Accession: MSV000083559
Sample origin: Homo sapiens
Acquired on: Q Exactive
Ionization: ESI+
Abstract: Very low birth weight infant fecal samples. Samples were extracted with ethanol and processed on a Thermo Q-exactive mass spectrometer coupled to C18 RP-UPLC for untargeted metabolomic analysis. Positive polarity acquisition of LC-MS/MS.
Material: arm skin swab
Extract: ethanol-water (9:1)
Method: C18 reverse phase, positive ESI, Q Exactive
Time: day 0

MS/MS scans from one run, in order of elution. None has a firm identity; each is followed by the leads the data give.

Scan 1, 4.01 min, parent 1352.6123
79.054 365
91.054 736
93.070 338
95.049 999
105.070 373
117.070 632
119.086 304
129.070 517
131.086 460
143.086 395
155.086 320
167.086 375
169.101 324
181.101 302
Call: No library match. Formula: undetermined. Fragments with one fitting formula: 169.101 C13H13+, 155.086 C12H11+, 143.086 C11H11+, 131.086 C10H11+, 129.070 C10H9+, 119.086 C9H11+, 117.070 C9H9+, 105.070 C8H9+, 95.049 C6H7O+, 93.070 C7H9+, 91.054 C7H7+, 79.054 C6H7+. Commonly read as 91.054 (benzyl or tropylium), though other structures fit.

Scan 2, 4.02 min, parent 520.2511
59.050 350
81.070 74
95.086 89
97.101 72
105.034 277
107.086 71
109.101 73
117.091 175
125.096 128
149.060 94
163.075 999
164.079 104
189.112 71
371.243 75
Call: Best ion formula, uncertain: C27H38NO9+. A better scan would help confirm this. (p = 0.60).
Peak assignments: m/z 59.050 C3H7O+; m/z 81.070 C6H9+; m/z 95.086 C7H11+; m/z 97.101 C7H13+; m/z 105.034 C7H5O+; m/z 107.086 C8H11+; m/z 109.101 C8H13+; m/z 117.091 C6H13O2+; m/z 149.060 C9H9O2+; m/z 163.075 C10H11O2+; m/z 189.112 C9H17O4+

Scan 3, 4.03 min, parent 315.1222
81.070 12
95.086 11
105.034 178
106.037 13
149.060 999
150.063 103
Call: [M+H]+ of C18H18O5, probably Diethylene glycol dibenzoate, O=C(OCCOCCOC(=O)c1ccccc1)c1ccccc1. (p = 0.84).
Peak assignments: m/z 105.034 C7H5O+ benzoyl; m/z 149.060 C9H9O2+ (piece *CCOC(=O)c1ccccc1)
Structure candidates for C18H18O5 [M+H]+, most likely first: Diethylene glycol dibenzoate, O=C(OCCOCCOC(=O)c1ccccc1)c1ccccc1 84%; something else 16%

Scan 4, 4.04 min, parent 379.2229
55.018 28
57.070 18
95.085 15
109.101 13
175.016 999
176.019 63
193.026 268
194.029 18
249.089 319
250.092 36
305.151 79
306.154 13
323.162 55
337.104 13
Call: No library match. Ranked ion formulas (unconfirmed): C18H36O6P+ (81% of fragment height).

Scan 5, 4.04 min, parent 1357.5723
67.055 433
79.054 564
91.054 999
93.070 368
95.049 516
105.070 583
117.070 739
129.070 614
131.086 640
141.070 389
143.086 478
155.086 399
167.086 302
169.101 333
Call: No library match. Formula: undetermined. Fragments with one fitting formula: 169.101 C13H13+, 155.086 C12H11+, 143.086 C11H11+, 141.070 C11H9+, 131.086 C10H11+, 129.070 C10H9+, 117.070 C9H9+, 105.070 C8H9+, 95.049 C6H7O+, 93.070 C7H9+, 91.054 C7H7+, 79.054 C6H7+, 67.055 C5H7+. Commonly read as 91.054 (benzyl or tropylium), though other structures fit.

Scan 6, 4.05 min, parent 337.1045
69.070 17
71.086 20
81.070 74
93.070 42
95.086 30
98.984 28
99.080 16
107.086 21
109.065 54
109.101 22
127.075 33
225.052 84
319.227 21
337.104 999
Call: Likely formula C18H18O5 ([M+Na]+, ion C18H18NaO5+). A better scan would help confirm this. (p = 0.84).
Peak assignments: m/z 69.070 C5H9+; m/z 71.086 C5H11+; m/z 81.070 C6H9+; m/z 93.070 C7H9+; m/z 95.086 C7H11+; m/z 99.080 C6H11O+; m/z 107.086 C8H11+; m/z 109.065 C7H9O+; m/z 109.101 C8H13+; m/z 127.075 C7H11O2+; m/z 225.052 C12H10NaO3+; m/z 337.104 precursor

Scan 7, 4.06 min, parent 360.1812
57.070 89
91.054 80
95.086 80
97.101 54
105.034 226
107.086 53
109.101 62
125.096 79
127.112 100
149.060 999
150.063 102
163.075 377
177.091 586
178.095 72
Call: Likely formula C20H22O5 ([M+NH4]+, ion C20H26NO5+). (p = 0.87).
Peak assignments: m/z 57.070 C4H9+; m/z 91.054 C7H7+; m/z 95.086 C7H11+; m/z 97.101 C7H13+; m/z 105.034 C7H5O+; m/z 107.086 C8H11+; m/z 109.101 C8H13+; m/z 127.112 C8H15O+; m/z 149.060 C9H9O2+; m/z 163.075 C10H11O2+; m/z 177.091 C11H13O2+
Structure candidates for C20H22O5 [M+NH4]+, most likely first: Di(propylene glycol) dibenzoate, CC(COCC(C)OC(=O)c1ccccc1)OC(=O)c1ccccc1 5%; O=C(CCc1ccccc1)OCCOCCOC(=O)c1ccccc1 (in silico) 5%; something else 90%

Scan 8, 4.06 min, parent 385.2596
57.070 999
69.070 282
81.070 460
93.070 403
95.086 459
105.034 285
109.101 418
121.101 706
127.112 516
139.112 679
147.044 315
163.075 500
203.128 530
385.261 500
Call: Best ion formula, uncertain: C21H37O6+. (p = 0.67).
Peak assignments: m/z 57.070 C4H9+; m/z 69.070 C5H9+; m/z 81.070 C6H9+; m/z 93.070 C7H9+; m/z 95.086 C7H11+; m/z 105.034 C7H5O+; m/z 109.101 C8H13+; m/z 121.101 C9H13+; m/z 127.112 C8H15O+; m/z 139.112 C9H15O+; m/z 147.044 C9H7O2+; m/z 163.075 C10H11O2+; m/z 203.128 C10H19O4+; m/z 385.261 precursor

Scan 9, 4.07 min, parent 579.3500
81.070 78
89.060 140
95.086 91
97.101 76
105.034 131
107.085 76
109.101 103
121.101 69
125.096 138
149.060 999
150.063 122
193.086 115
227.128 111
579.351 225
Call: Best ion formula, uncertain: C30H52NaO9+. This ion alone may not settle the call. (p = 0.81).
Peak assignments: m/z 81.070 C6H9+; m/z 89.060 C4H9O2+; m/z 95.086 C7H11+; m/z 97.101 C7H13+; m/z 105.034 C7H5O+; m/z 107.085 C8H11+; m/z 109.101 C8H13+; m/z 121.101 C9H13+; m/z 149.060 C9H9O2+; m/z 193.086 C11H13O3+; m/z 227.128 C12H19O4+; m/z 579.351 precursor

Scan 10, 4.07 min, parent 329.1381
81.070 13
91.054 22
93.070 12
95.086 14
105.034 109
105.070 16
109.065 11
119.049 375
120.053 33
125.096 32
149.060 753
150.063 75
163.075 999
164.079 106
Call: Tentatively 2-(2-benzoyloxyethoxy)ethyl 4-methylbenzoate, Cc1ccc(C(=O)OCCOCCOC(=O)c2ccccc2)cc1 (C19H20O5, [M+H]+). Likely class: Benzene and substituted derivatives. (p = 0.62).
Peak assignments: m/z 105.034 C7H5O+; m/z 119.049 C8H7O+; m/z 149.060 C9H9O2+; m/z 163.075 C10H11O2+
Structure candidates for C19H20O5 [M+H]+, most likely first: 2-(2-benzoyloxyethoxy)ethyl 4-methylbenzoate, Cc1ccc(C(=O)OCCOCCOC(=O)c2ccccc2)cc1 62%; something else 38%

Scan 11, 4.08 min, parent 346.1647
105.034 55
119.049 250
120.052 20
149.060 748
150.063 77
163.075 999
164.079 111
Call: Tentatively 2-(2-benzoyloxyethoxy)ethyl 4-methylbenzoate, Cc1ccc(C(=O)OCCOCCOC(=O)c2ccccc2)cc1 or a related isomer (C19H20O5, [M+NH4]+). Likely class: Benzene and substituted derivatives. (p = 0.51).
Peak assignments: m/z 105.034 C7H5O+; m/z 119.049 C8H7O+; m/z 149.060 C9H9O2+; m/z 163.075 C10H11O2+
Structure candidates for C19H20O5 [M+NH4]+, most likely first: 2-(2-benzoyloxyethoxy)ethyl 4-methylbenzoate, Cc1ccc(C(=O)OCCOCCOC(=O)c2ccccc2)cc1 39%; Cc1cccc(C(=O)OCCOCCOC(=O)c2ccccc2)c1 (in silico) 4%; something else 57%

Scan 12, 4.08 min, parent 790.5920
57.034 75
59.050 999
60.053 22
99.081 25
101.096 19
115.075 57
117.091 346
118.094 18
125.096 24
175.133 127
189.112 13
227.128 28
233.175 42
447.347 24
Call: [M+NH4]+ of C39H80O14, probably CC(O)COC(C)COC(C)COC(C)COC(C)COC(C)COC(C)COC(C)COC(C)COC(C)COC(C)COC(C)COC(C)CO. (p = 0.77).
Peak assignments: m/z 57.034 C3H5O+; m/z 59.050 C3H7O+; m/z 115.075 C6H11O2+; m/z 117.091 C6H13O2+; m/z 175.133 C9H19O3+; m/z 233.175 C12H25O4+
Structure candidates for C39H80O14 [M+NH4]+, most likely first: CC(O)COC(C)COC(C)COC(C)COC(C)COC(C)COC(C)COC(C)COC(C)COC(C)COC(C)COC(C)COC(C)CO 77%; something else 23%

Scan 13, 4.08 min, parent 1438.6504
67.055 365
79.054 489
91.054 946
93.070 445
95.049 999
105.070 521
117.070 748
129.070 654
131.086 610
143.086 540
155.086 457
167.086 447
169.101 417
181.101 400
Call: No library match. Formula: undetermined. Fragments with one fitting formula: 169.101 C13H13+, 155.086 C12H11+, 143.086 C11H11+, 131.086 C10H11+, 129.070 C10H9+, 117.070 C9H9+, 105.070 C8H9+, 95.049 C6H7O+, 93.070 C7H9+, 91.054 C7H7+, 79.054 C6H7+, 67.055 C5H7+. Commonly read as 91.054 (benzyl or tropylium), though other structures fit.

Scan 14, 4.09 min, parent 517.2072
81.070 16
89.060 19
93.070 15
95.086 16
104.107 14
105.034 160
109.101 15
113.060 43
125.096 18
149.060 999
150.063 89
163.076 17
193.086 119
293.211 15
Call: Best ion formula, uncertain: C27H33O10+. Likely class: Benzene and substituted derivatives. (p = 0.90).
Peak assignments: m/z 105.034 C7H5O+; m/z 113.060 C6H9O2+; m/z 149.060 C9H9O2+; m/z 193.086 C11H13O3+
Structure candidates for C27H32O10 [M+H]+, most likely first: O=C(CCCC(=O)OCCOCCOC(=O)c1ccccc1)OCCOCCOC(=O)c1ccccc1 (in silico) 15%; CC(C)(C(=O)OCCOCCOC(=O)c1ccccc1)C(=O)OCCOCCOC(=O)c1ccccc1 (in silico) 3%; something else 82%

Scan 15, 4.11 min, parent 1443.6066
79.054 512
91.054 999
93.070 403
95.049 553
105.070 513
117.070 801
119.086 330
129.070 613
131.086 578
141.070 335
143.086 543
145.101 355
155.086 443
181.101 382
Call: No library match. Formula: undetermined. Fragments with one fitting formula: 155.086 C12H11+, 145.101 C11H13+, 143.086 C11H11+, 141.070 C11H9+, 131.086 C10H11+, 129.070 C10H9+, 119.086 C9H11+, 117.070 C9H9+, 105.070 C8H9+, 95.049 C6H7O+, 93.070 C7H9+, 91.054 C7H7+, 79.054 C6H7+. Commonly read as 91.054 (benzyl or tropylium), though other structures fit.
